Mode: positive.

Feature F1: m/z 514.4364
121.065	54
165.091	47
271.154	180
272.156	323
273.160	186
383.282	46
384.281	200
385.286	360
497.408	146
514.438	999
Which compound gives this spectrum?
Tentative composition C30H58NO5+. The selected precursor is its M+2 isotope peak. RT 230 s.

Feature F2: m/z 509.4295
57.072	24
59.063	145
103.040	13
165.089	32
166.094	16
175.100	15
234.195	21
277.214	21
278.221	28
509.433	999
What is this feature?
Tentative composition C30H57N2O4+. This ion alone may not settle the call. RT 233 s.

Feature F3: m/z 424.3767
57.072	31
89.059	47
93.069	25
121.064	141	C8H9O+
165.092	74	C10H13O2+
183.101	927	C10H15O3+
295.224	193
303.986	30
424.378	999	C26H50NO3+ (precursor)
What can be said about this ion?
Tentative composition C26H50NO3+. Estimated probability 0.66. RT 235 s.

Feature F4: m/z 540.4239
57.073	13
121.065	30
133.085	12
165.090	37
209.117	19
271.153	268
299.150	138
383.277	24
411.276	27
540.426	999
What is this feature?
Ranked ion formulas (unconfirmed): C31H58NO6+ (80% of fragment height). Under C31H58NO6+: main product ions: 411.276 C23H39O6+, 383.277 C22H39O5+, 299.150 C15H23O6+, 271.153 C14H23O5+, 209.117 C12H17O3+, 165.090 C10H13O2+, 121.065 C8H9O+. RT 248 s.

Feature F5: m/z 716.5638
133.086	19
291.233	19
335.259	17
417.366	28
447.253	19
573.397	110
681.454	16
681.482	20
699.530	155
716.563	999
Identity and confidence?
Tentative composition C40H78NO9+. This spectrum alone may not be enough to confirm it. RT 253 s.

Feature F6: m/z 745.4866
163.112	42	C11H15O+
203.143	33
219.175	999	C15H23O+
672.405	25
728.461	147	C44H62N3O6+
745.490	887	C44H65N4O6+ (precursor)
Identity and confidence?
[M+NH4]+ of C44H61N3O6; best candidate, uncertain: CC(C)(C)c1cc(Cn2c(=O)n(Cc3cc(C(C)(C)C)c(O)c(C(C)(C)C)c3)c(=O)n(Cc3cc(C(C)(C)C)c(O)c(C(C)(C)C)c3)c2=O)ccc1O. Class: Benzene and substituted derivatives. Estimated probability 0.67. RT 254 s.
Chance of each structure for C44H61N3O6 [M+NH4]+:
- CC(C)(C)c1cc(Cn2c(=O)n(Cc3cc(C(C)(C)C)c(O)c(C(C)(C)C)c3)c(=O)n(Cc3cc(C(C)(C)C)c(O)c(C(C)(C)C)c3)c2=O)ccc1O (67%)
- other (33%)

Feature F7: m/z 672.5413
89.060	15
133.085	26
135.078	21
165.090	16	C10H13O2+
177.110	15
291.232	43	C19H31O2+
403.236	52	C20H35O8+
529.371	183	C29H53O8+
655.515	162	C38H71O8+
672.538	999	C38H74NO8+ (precursor)
Best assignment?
Tentative composition C38H74NO8+. Estimated probability 0.67. RT 256 s.

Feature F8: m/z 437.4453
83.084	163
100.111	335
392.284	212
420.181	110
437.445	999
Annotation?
Tentative composition C28H57N2O+. This scan alone may not settle the call. RT 271 s.

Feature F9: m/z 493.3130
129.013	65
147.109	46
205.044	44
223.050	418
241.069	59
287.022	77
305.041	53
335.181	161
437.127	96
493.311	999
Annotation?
Tentative composition C26H46NaO7+. This ion alone may not settle the call. RT 271 s.

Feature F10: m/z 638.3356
223.053	37
271.205	23
279.114	39
335.178	42
453.123	68	C21H27O7P2+
509.184	238	C25H35O7P2+
565.246	180	C29H43O7P2+
621.309	999	C33H51O7P2+
638.336	179	C33H54NO7P2+ (precursor)
Identity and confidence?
Tentative composition C33H54NO7P2+. Estimated probability 0.59. RT 272 s.
Chance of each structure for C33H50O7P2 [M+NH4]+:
- CC(C)(C)c1ccc(OP2OCC3(CO2)COP(=O)(Oc2ccc(C(C)(C)C)cc2C(C)(C)C)OC3)c(C(C)(C)C)c1 (39%)
- other (61%)

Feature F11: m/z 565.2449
205.048	48
223.051	222
241.051	17
271.208	87
279.109	42
335.174	76
397.055	22
453.121	273	C21H27O7P2+
509.187	710	C25H35O7P2+
565.249	999	C29H43O7P2+ (precursor)
What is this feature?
Tentative composition C29H43O7P2+. Estimated probability 0.58. RT 276 s.

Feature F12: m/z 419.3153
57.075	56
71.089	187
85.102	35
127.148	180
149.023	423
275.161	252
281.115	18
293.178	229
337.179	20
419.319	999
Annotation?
Fragments with one fitting formula: 127.148 C9H19+, 85.102 C6H13+. RT 278 s.

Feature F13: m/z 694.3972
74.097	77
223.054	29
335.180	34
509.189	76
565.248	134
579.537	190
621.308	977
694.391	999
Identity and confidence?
Ranked ion formulas (unconfirmed): C33H60NO14+ (75% of fragment height). Fragments with one fitting formula: 74.097 C4H12N+. RT 279 s.

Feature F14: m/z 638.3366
453.122	23
509.185	109	C25H35O7P2+
565.246	190	C29H43O7P2+
621.309	999	C33H51O7P2+
638.335	142	C33H54NO7P2+ (precursor)
What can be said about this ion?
Tentative composition C33H54NO7P2+. Estimated probability 0.59. RT 292 s.
Chance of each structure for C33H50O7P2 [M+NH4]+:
- CC(C)(C)c1ccc(OP2OCC3(CO2)COP(=O)(Oc2ccc(C(C)(C)C)cc2C(C)(C)C)OC3)c(C(C)(C)C)c1 (39%)
- other (61%)

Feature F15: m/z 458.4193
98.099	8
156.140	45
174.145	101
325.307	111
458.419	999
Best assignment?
Ion formula C27H56NO4+; adduct and structure open. This scan alone may not settle the call. RT 297 s.

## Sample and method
Source: Rattus norvegicus
Material: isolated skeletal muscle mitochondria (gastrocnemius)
Strain: low capacity runner (LCR)
Method: positive mode
Treatment: rest (no exercise)
Study: Metabolomics Workbench ST000671 - GNPS - LCR/HCR rat mitochondrial study
Repository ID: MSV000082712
